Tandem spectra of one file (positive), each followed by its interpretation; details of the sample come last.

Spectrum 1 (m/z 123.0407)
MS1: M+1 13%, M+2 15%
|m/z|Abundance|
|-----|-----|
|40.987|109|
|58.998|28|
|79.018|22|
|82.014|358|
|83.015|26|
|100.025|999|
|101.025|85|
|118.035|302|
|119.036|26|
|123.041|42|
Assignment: Reads as magnesium adduct ion (MgC4H7N2O+). tR 42 s. Collision energy 30.

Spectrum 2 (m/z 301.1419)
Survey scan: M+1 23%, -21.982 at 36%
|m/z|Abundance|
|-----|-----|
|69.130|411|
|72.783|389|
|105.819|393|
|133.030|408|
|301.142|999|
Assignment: The ion is C16H22NaO4+. This ion alone may not settle the call. tR 43 s. Collision energy 30.

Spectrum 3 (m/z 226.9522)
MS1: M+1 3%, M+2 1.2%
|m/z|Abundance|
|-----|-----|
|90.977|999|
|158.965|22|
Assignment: Reads as salt cluster ion (C3H3O6Na4+). tR 43 s. Collision energy 30.

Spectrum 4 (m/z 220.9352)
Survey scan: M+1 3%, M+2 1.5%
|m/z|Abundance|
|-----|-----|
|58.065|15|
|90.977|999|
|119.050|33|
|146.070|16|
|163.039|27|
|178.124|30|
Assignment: Likely inorganic or metal-containing ion. This scan alone may not settle the call. tR 43 s. Collision energy 30.

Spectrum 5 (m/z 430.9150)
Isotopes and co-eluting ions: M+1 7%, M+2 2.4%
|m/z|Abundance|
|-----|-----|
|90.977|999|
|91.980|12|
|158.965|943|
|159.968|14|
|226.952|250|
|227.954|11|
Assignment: Reads as salt cluster ion (C6H6O12Na7+). tR 43 s. Collision energy 30.

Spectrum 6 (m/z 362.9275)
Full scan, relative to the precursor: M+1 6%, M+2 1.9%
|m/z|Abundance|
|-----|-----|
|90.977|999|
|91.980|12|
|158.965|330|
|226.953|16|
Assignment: Reads as salt cluster ion (C5H5O10Na6+). tR 43 s. Collision energy 30.

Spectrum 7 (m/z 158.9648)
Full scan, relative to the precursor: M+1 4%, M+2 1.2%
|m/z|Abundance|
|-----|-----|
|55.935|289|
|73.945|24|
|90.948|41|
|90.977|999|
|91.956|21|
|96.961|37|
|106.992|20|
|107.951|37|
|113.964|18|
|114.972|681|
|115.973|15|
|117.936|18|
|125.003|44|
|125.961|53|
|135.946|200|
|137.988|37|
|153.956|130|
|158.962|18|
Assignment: Likely inorganic or metal-containing ion. tR 44 s. Collision energy 30.

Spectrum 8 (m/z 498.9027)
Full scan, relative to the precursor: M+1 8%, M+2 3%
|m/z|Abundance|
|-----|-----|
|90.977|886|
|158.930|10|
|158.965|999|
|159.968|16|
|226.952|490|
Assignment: Reads as salt cluster ion (C7H3O10F6Na6+). tR 44 s. Collision energy 30.

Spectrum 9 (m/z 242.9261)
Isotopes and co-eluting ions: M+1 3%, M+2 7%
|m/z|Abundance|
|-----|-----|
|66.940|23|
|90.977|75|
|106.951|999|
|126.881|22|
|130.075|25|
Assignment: Likely inorganic or metal-containing ion. tR 44 s. Collision energy 30.

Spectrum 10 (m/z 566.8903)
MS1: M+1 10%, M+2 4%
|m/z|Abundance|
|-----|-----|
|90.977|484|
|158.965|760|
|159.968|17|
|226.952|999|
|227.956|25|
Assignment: Likely inorganic or metal-containing ion. tR 44 s. Collision energy 30.

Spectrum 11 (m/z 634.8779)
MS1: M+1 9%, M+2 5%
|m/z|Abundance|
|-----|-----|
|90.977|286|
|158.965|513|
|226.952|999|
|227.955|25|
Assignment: Likely inorganic or metal-containing ion. tR 44 s. Collision energy 30.

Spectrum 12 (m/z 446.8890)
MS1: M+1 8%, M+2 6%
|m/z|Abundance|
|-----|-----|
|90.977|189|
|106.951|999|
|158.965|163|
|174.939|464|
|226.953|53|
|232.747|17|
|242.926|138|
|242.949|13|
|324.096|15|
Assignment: Likely inorganic or metal-containing ion. tR 44 s. Collision energy 30.

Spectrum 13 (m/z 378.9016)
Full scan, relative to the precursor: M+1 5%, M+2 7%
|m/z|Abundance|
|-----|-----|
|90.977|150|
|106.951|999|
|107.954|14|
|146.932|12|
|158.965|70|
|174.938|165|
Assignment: Likely inorganic or metal-containing ion. tR 44 s. Collision energy 30.

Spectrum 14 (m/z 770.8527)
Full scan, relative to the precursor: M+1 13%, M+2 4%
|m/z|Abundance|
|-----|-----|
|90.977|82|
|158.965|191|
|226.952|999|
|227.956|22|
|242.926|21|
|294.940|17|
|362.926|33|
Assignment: Reads as salt cluster ion (C11H7O18F6Na10+). This scan alone may not settle the call. tR 44 s. Collision energy 30.

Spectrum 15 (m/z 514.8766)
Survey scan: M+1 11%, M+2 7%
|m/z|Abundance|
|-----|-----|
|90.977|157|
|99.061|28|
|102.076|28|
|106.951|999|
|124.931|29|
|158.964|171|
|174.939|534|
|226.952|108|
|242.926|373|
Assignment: Likely inorganic or metal-containing ion. tR 44 s. Collision energy 30.

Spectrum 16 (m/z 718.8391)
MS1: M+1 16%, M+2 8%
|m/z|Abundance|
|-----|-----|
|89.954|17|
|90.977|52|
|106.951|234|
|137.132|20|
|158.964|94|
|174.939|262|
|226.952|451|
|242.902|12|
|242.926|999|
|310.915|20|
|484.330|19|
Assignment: Reads as salt cluster ion (C10H10O20Na10K+). tR 44 s. Collision energy 30.

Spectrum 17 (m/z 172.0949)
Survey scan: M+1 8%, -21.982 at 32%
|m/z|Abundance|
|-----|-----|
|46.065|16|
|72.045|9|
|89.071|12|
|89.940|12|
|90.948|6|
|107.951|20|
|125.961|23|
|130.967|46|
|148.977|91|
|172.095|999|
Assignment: The ion is C6H15NNaO3+. This ion alone may not settle the call. tR 45 s. Collision energy 30.

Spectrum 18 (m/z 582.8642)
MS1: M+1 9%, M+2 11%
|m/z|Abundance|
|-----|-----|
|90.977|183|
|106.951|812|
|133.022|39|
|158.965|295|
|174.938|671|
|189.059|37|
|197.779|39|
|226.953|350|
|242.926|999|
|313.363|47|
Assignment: Likely inorganic or metal-containing ion. tR 45 s. Collision energy 30.

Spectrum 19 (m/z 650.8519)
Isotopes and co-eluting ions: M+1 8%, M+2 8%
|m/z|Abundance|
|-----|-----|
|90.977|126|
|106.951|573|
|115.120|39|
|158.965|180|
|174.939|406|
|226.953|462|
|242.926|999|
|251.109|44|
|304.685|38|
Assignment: Likely inorganic or metal-containing ion. tR 45 s. Collision energy 30.

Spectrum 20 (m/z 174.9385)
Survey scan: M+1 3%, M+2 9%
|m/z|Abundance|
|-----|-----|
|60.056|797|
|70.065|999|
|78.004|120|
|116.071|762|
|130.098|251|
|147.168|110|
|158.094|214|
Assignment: No confident formula. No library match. tR 45 s. Collision energy 30.

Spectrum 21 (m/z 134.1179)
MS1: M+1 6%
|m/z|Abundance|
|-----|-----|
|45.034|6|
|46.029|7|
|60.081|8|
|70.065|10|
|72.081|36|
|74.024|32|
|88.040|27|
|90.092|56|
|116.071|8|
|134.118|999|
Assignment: [M]+ of C6H16NO2; best candidate, uncertain: bis(2-hydroxyethyl)-dimethylazanium, C[N+](C)(CCO)CCO. Likely class: Organonitrogen compounds. tR 46 s. Collision energy 30.
Peaks:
  134.118 C6H16NO2+ (precursor)
  90.092 C4H12NO+ (C2H4O lost)
  72.081 C4H10N+ (C2H6O2 lost)
  70.065 C4H8N+ (C2H8O2 lost)
  60.081 C3H10N+ (C3H6O2 lost)
  46.029 CH4NO+ (C5H12O lost)
  45.034 C2H5O+ (C4H11NO lost)
Ranked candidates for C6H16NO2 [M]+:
  52% bis(2-hydroxyethyl)-dimethylazanium, C[N+](C)(CCO)CCO
  48% not listed

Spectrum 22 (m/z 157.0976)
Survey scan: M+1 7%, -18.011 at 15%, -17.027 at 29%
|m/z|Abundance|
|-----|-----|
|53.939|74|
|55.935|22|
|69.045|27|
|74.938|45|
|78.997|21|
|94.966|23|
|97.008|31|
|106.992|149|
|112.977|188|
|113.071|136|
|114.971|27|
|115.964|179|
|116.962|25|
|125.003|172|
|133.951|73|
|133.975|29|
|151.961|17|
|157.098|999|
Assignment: The ion is C7H13N2O2+. This ion alone may not settle the call. tR 47 s. Collision energy 30.

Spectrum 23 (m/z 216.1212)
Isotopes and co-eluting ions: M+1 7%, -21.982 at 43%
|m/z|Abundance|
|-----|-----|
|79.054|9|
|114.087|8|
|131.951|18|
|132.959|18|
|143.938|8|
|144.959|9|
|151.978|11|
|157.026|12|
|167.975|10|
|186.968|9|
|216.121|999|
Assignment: The ion is C8H19NNaO4+. This ion alone may not settle the call. tR 47 s. Collision energy 30.

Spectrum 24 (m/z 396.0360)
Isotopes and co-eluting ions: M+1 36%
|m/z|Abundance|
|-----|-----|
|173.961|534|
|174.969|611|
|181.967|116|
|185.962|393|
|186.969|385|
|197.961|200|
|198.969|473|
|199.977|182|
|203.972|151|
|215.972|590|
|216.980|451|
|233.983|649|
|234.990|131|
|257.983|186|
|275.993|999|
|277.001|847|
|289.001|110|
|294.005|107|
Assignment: Likely inorganic or metal-containing ion. tR 47 s. Collision energy 30.

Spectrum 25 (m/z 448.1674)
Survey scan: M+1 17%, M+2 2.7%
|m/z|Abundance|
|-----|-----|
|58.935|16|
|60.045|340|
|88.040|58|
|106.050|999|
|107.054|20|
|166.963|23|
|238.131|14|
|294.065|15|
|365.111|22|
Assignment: By mass alone: 106.050 C3H8NO3+, 88.040 C3H6NO2+, 60.045 C2H6NO+. Formula candidates: C15H30NO14+ 0.86. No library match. tR 47 s. Collision energy 30.

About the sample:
Mass spectrometer: Thermo Orbitrap Exploris 120
Method: positive ion mode
Treatment: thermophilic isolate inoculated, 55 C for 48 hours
Group: thermophile
Material: sterilized milk culture
Strain: isolate FR1
This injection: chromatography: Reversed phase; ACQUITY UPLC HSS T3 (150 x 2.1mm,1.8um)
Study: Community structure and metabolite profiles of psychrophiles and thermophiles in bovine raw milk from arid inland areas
